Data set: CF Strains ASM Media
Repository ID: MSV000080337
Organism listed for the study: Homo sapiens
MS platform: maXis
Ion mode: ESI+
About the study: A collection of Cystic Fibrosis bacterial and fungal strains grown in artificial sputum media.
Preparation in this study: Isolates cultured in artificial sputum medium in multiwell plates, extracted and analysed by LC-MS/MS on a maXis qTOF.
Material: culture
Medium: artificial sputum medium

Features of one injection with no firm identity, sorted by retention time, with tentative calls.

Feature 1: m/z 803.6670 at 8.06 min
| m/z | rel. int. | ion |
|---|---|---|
| 133.0878 | 9 |  |
| 149.1336 | 11 | C11H17+ |
| 184.0736 | 100 | C5H15NO4P+ |
| 185.0827 | 10 |  |
| 227.2014 | 11 | C14H27O2+ |
| 234.0813 | 10 |  |
| 328.9989 | 7 |  |
| 367.1654 | 8 |  |
| 482.2469 | 9 |  |
| 576.8223 | 8 |  |
| 604.5320 | 7 |  |
| 615.0958 | 8 |  |
| 644.0021 | 8 |  |
| 651.0280 | 7 |  |
| 661.6052 | 11 |  |
| 691.6453 | 8 | C40H88N2O4P+ (C5H4O3 lost) |
| 725.5883 | 8 | C43H82O6P+ (C2H10N2O lost) |
| 748.4747 | 9 |  |
| 758.4819 | 8 |  |
| 767.4673 | 9 |  |
| 783.5846 | 8 |  |
| 799.6528 | 9 |  |
Ion formula probably C45H92N2O7P+.

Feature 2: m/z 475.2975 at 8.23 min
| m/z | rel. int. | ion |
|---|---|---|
| 135.1228 | 6 |  |
| 148.1304 | 4 |  |
| 153.0701 | 8 | C12H9+ |
| 174.9907 | 4 |  |
| 231.0862 | 5 |  |
| 244.8719 | 5 |  |
| 250.8020 | 5 |  |
| 251.0473 | 100 |  |
| 252.0504 | 8 |  |
| 253.0547 | 7 |  |
| 276.1065 | 4 |  |
| 299.0722 | 5 |  |
| 302.1603 | 5 |  |
| 307.1096 | 59 | C16H20O4P+ (C12H24 lost) |
| 308.1164 | 14 |  |
| 325.1156 | 5 |  |
| 348.1302 | 4 |  |
| 363.1718 | 52 | C20H28O4P+ (C8H16 lost) |
| 363.2956 | 5 |  |
| 364.1767 | 12 |  |
| 460.1686 | 5 |  |
| 473.3084 | 8 |  |
Ion formula probably C28H44O4P+. A better scan would help confirm this. (p = 0.81).
Chance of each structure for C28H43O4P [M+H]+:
  CC(C)(C)CC(C)(C)c1ccc(OP(=O)(O)Oc2ccc(C(C)(C)CC(C)(C)C)cc2)cc1 0.15
  bis(4-tert-butylphenyl) 2-ethylhexyl phosphate, CCCCC(CC)COP(=O)(Oc1ccc(C(C)(C)C)cc1)Oc1ccc(C(C)(C)C)cc1 0.10
  bis(2,4-ditert-butylphenyl) hydrogen phosphate, CC(C)(C)c1ccc(OP(=O)(O)Oc2ccc(C(C)(C)C)cc2C(C)(C)C)c(C(C)(C)C)c1 0.07
  bis(4-octylphenyl) hydrogen phosphate, CCCCCCCCc1ccc(OP(=O)(O)Oc2ccc(CCCCCCCC)cc2)cc1 0.03
  other 0.65

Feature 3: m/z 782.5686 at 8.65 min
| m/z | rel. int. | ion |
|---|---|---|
| 83.0886 | 11 |  |
| 86.0960 | 8 | C5H12N+ |
| 117.8383 | 7 |  |
| 146.9831 | 16 | C4H4O4P+ |
| 164.9288 | 10 |  |
| 164.9952 | 9 | C4H6O5P+ |
| 166.0540 | 8 |  |
| 169.0464 | 8 |  |
| 184.0737 | 100 | C5H15NO4P+ |
| 221.1891 | 9 | C15H25O+ |
| 340.3223 | 7 | C21H42NO2+ |
| 502.3444 | 8 |  |
| 577.5001 | 8 |  |
| 598.5510 | 10 |  |
| 599.4740 | 8 |  |
| 683.5639 | 8 | C44H75O5+ (H6NO3P lost) |
| 722.5390 | 8 |  |
| 723.4919 | 7 | C41H72O8P+ (C3H9N lost) |
| 724.4745 | 10 |  |
| 725.4968 | 7 |  |
| 725.5641 | 9 |  |
| 779.5198 | 8 |  |
Likely formula C44H80NO8P ([M+H]+, ion C44H81NO8P+). Likely class: Glycerophospholipids. (p = 0.90)

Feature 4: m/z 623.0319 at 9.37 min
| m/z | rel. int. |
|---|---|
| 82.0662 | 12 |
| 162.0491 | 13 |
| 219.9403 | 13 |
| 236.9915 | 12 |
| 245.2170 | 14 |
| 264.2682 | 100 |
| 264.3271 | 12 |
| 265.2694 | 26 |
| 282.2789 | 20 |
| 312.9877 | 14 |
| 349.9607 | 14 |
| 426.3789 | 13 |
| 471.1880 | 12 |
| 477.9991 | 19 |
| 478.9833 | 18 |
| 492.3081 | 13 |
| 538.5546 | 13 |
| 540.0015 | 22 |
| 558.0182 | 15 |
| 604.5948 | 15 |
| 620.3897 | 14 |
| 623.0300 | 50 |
Fragments with one fitting formula: 82.0662 C5H8N+.

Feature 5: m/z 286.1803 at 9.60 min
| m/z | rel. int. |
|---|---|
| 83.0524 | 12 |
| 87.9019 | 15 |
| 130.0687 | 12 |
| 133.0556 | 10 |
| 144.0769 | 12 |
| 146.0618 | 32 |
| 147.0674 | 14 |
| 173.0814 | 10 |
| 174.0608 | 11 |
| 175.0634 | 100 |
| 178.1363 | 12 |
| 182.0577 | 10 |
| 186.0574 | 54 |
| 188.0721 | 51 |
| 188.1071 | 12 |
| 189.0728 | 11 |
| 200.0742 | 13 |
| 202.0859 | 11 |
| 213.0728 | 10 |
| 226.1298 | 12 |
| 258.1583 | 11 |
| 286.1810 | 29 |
Likely formula C18H23NO2 ([M+H]+, ion C18H24NO2+).

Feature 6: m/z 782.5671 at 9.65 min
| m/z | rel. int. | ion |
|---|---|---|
| 80.0475 | 6 |  |
| 99.0813 | 8 | C6H11O+ |
| 101.0698 | 6 |  |
| 108.0861 | 7 |  |
| 146.9819 | 33 |  |
| 151.1821 | 7 |  |
| 157.1224 | 6 | C9H17O2+ |
| 184.0736 | 100 | C5H15NO4P+ |
| 185.0756 | 15 |  |
| 299.0753 | 8 |  |
| 339.1718 | 6 |  |
| 423.3019 | 7 |  |
| 577.5122 | 6 |  |
| 597.4946 | 8 |  |
| 598.4863 | 6 | C38H64NO4+ (C6H17O4P lost) |
| 599.5013 | 13 | C39H67O4+ (C5H14NO4P lost) |
| 645.5380 | 6 | C41H74O3P+ (C3H7NO5 lost) |
| 662.6175 | 10 |  |
| 722.4826 | 9 |  |
| 723.4929 | 9 | C41H72O8P+ (C3H9N lost) |
| 723.5919 | 8 |  |
| 782.5571 | 13 |  |
Tentatively the lipid PC 36:4 (C44H80NO8P, [M+H]+). (p = 0.65)

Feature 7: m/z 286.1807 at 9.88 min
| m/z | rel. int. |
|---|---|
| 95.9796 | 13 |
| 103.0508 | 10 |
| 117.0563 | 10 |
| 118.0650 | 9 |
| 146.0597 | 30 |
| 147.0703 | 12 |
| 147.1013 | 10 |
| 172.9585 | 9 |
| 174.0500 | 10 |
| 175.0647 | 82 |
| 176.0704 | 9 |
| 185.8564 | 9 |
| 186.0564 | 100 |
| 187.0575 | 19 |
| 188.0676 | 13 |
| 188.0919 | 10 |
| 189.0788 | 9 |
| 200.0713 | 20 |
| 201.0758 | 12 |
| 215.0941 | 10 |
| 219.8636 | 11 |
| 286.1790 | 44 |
Likely formula C18H23NO2 ([M+H]+, ion C18H24NO2+).

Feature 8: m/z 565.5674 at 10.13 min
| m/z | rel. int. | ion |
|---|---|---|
| 95.0841 | 4 |  |
| 98.9845 | 5 |  |
| 130.1710 | 5 |  |
| 176.0151 | 4 |  |
| 242.2876 | 6 |  |
| 264.2649 | 8 |  |
| 281.2981 | 14 |  |
| 282.2796 | 100 | C18H36NO+ |
| 283.2821 | 16 |  |
| 299.3051 | 25 | C18H39N2O+ |
| 300.3067 | 7 |  |
| 309.3260 | 13 | C20H41N2+ |
| 310.3109 | 62 | C20H40NO+ |
| 311.3129 | 22 |  |
| 327.3374 | 21 | C20H43N2O+ |
| 328.3409 | 8 |  |
| 391.1965 | 4 |  |
| 425.3971 | 12 |  |
| 516.3328 | 6 |  |
| 551.3254 | 4 |  |
| 563.5229 | 4 |  |
| 565.5618 | 5 | C36H73N2O2+ (precursor) |
Tentatively N-[2-(hexadecanoylamino)ethyl]octadecanamide, CCCCCCCCCCCCCCCCCC(=O)NCCNC(=O)CCCCCCCCCCCCCCC or a related isomer (C36H72N2O2, [M+H]+). A better scan would help confirm this. (p = 0.69).
Chance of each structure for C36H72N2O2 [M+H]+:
  N-[2-(hexadecanoylamino)ethyl]octadecanamide, CCCCCCCCCCCCCCCCCC(=O)NCCNC(=O)CCCCCCCCCCCCCCC 0.69
  other 0.31

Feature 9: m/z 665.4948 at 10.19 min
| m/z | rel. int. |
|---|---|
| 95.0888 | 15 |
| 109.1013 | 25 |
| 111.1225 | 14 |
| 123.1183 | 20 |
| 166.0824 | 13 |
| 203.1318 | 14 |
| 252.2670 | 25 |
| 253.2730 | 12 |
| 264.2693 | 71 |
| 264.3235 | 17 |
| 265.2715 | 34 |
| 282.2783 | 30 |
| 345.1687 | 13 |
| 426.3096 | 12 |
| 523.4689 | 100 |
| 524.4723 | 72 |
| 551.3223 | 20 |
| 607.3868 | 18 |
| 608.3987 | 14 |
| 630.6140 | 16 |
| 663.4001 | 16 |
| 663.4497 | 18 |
Losses from the precursor: C2H8NO4P to 524.4723. Fragments with one fitting formula: 109.1013 C8H13+.

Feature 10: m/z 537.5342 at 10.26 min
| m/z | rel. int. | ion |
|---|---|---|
| 91.0533 | 6 | C7H7+ |
| 94.0730 | 7 |  |
| 117.1059 | 6 |  |
| 137.1358 | 7 |  |
| 138.8334 | 6 |  |
| 193.1848 | 6 |  |
| 254.2641 | 6 |  |
| 255.2548 | 6 |  |
| 256.2710 | 6 |  |
| 257.2694 | 6 |  |
| 264.2669 | 11 | C18H34N+ |
| 265.2686 | 7 |  |
| 265.3075 | 6 |  |
| 266.2829 | 6 | C18H36N+ |
| 281.2939 | 9 | C18H37N2+ |
| 282.2813 | 100 | C18H36NO+ |
| 283.2813 | 11 |  |
| 299.3100 | 16 |  |
| 300.3086 | 9 |  |
| 307.8014 | 7 |  |
| 311.3035 | 9 | C19H39N2O+ |
| 426.7927 | 8 |  |
Ion formula probably C34H69N2O2+. (p = 0.57).
Chance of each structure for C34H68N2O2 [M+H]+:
  N-[2-(hexadecanoylamino)ethyl]hexadecanamide, CCCCCCCCCCCCCCCC(=O)NCCNC(=O)CCCCCCCCCCCCCCC 0.22
  2-hexyl-N-[2-(2-hexyldecanoylamino)ethyl]decanamide, CCCCCCCCC(CCCCCC)C(=O)NCCNC(=O)C(CCCCCC)CCCCCCCC 0.04
  other 0.74

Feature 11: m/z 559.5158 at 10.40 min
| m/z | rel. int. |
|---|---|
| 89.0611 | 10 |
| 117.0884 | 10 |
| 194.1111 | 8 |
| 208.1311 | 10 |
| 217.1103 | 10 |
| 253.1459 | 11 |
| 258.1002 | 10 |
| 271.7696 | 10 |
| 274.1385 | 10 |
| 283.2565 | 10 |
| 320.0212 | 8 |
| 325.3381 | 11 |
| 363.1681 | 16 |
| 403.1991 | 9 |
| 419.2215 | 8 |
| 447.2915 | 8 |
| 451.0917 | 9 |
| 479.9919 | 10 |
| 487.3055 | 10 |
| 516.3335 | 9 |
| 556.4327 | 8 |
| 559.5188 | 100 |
Ion formula probably C34H68N2NaO2+. Another ion of the same compound would help confirm this.

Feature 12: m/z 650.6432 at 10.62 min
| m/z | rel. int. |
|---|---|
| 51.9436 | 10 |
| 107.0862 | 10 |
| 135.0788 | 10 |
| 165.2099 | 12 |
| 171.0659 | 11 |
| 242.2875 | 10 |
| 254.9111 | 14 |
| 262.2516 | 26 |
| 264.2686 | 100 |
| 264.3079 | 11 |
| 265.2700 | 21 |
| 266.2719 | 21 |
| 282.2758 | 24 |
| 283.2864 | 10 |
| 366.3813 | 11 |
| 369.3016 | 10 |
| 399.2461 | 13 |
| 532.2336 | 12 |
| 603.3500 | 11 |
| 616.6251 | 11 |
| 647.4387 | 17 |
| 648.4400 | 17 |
Probably Cer 42:1;O2, C42H83NO3, as [M+H]+. Much of the strong signal is not assigned to this ion.

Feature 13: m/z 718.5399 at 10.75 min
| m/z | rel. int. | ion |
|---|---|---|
| 109.1014 | 20 | C8H13+ |
| 184.0749 | 25 |  |
| 239.2347 | 37 |  |
| 247.2544 | 12 |  |
| 252.2670 | 27 | C17H34N+ |
| 264.2679 | 100 | C18H34N+ |
| 282.2843 | 20 |  |
| 343.2115 | 12 |  |
| 441.2095 | 12 |  |
| 497.2767 | 17 |  |
| 506.4981 | 16 |  |
| 518.4860 | 42 |  |
| 519.4979 | 26 |  |
| 520.5084 | 19 | C34H66NO2+ (C5H11O6P lost) |
| 575.5061 | 13 | C37H67O4+ (C2H10NO4P lost) |
| 577.5186 | 79 | C37H69O4+ (C2H8NO4P lost) |
| 578.5198 | 49 |  |
| 579.5181 | 18 |  |
| 669.3997 | 46 |  |
| 687.4183 | 14 |  |
| 702.3940 | 24 |  |
| 703.4048 | 29 |  |
Ion formula probably C39H77NO8P+. Likely class: Glycerophospholipids. (p = 0.81)

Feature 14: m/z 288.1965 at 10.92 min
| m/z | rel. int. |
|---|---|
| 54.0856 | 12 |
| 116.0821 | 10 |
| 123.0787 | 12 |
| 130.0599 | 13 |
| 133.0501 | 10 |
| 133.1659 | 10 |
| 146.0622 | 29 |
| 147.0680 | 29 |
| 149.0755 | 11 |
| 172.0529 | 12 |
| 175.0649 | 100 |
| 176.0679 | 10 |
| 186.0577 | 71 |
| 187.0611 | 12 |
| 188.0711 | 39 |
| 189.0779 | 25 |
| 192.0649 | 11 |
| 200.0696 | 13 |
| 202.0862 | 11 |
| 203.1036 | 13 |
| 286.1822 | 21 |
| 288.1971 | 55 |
The ion is C18H26NO2+. Much of the strong signal is not assigned to this ion.

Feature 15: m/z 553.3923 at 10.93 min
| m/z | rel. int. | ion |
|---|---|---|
| 263.1975 | 8 | C15H28NaO2+ |
| 312.1742 | 4 |  |
| 313.1823 | 100 |  |
| 314.1854 | 18 |  |
| 315.1776 | 4 |  |
| 316.1826 | 2 |  |
| 550.6325 | 3 |  |
| 551.6317 | 3 |  |
| 553.3914 | 33 | C30H58NaO5S+ (precursor) |
Likely formula C30H58O5S ([M+Na]+, ion C30H58NaO5S+). (p = 0.71).
Chance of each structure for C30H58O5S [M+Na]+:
  Didodecyl 3,3'-sulphinylbispropionate, CCCCCCCCCCCCOC(=O)CC[S+]([O-])CCC(=O)OCCCCCCCCCCCC 0.37
  other 0.63

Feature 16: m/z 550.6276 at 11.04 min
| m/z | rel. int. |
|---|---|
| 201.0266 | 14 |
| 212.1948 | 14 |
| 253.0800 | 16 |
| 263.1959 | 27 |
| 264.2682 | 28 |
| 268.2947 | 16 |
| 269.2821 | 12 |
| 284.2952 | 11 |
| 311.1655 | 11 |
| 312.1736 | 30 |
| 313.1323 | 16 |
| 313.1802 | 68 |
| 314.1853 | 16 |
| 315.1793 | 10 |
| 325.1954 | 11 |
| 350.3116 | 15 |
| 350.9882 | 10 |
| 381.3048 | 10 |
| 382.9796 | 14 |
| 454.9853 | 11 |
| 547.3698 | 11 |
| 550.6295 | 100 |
Ion formula probably C38H80N+. A better scan would help confirm this. Much of the strong signal is not assigned to this ion.

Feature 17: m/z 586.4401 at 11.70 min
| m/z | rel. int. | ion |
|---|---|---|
| 99.0795 | 12 |  |
| 111.1205 | 10 |  |
| 160.8119 | 11 |  |
| 209.1856 | 9 |  |
| 225.8793 | 13 |  |
| 282.1594 | 11 |  |
| 284.2988 | 10 |  |
| 299.1172 | 11 |  |
| 306.1196 | 11 |  |
| 324.2823 | 13 |  |
| 362.1883 | 18 | C20H29NO3P+ |
| 378.8405 | 10 |  |
| 418.2501 | 43 | C24H37NO3P+ (C12H24 lost) |
| 418.2954 | 10 |  |
| 474.3154 | 100 | C28H45NO3P+ (C8H16 lost) |
| 475.3202 | 30 |  |
| 483.2916 | 9 |  |
| 530.3740 | 43 | C32H53NO3P+ (C4H8 lost) |
| 530.4399 | 9 |  |
| 531.3748 | 16 |  |
| 532.3808 | 10 |  |
| 586.4340 | 13 | C36H61NO3P+ (precursor) |
Likely formula C36H60NO3P ([M+H]+, ion C36H61NO3P+). Likely class: Benzene and substituted derivatives. A better scan would help confirm this. (p = 0.77).
Chance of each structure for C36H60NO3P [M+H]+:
  CCCCN(CCCC)P(=O)(Oc1ccc(C(C)(C)C)cc1C(C)(C)C)Oc1ccc(C(C)(C)C)cc1C(C)(C)C (in silico) 0.09
  CC(C)(C)c1cc(C(C)(C)C)c(OP(N)(=O)Oc2c(C(C)(C)C)cc(C(C)(C)C)cc2C(C)(C)C)c(C(C)(C)C)c1 (in silico) 0.03
  other 0.88

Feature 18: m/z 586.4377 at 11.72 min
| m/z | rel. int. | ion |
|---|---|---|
| 83.0851 | 9 | C6H11+ |
| 91.0553 | 8 | C7H7+ |
| 176.0627 | 7 |  |
| 230.0939 | 8 | C12H12N3O2+ |
| 265.2495 | 10 |  |
| 282.2144 | 8 |  |
| 362.1898 | 27 |  |
| 418.2516 | 59 | C26H32N3O2+ (C12H24 lost) |
| 418.3317 | 11 |  |
| 419.2528 | 21 |  |
| 419.2999 | 9 |  |
| 420.2489 | 8 |  |
| 420.3059 | 9 |  |
| 474.3140 | 100 | C30H40N3O2+ (C8H16 lost) |
| 474.3670 | 10 |  |
| 475.3182 | 53 |  |
| 476.3153 | 11 |  |
| 530.3752 | 47 | C34H48N3O2+ (C4H8 lost) |
| 531.3749 | 14 |  |
| 532.3721 | 14 |  |
| 584.3618 | 7 |  |
| 586.4350 | 16 | C38H56N3O2+ (precursor) |
Ion formula probably C38H56N3O2+. (p = 0.57)

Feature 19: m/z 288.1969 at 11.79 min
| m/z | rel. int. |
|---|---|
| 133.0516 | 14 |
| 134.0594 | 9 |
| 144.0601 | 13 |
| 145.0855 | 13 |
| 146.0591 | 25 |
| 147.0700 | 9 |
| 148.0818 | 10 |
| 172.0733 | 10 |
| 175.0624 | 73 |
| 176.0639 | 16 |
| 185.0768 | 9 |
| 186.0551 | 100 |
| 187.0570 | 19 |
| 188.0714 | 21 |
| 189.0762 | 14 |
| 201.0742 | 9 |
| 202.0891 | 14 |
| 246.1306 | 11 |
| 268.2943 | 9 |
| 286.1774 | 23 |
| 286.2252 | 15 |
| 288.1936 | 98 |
The ion is C18H26NO2+. A better scan would help confirm this.
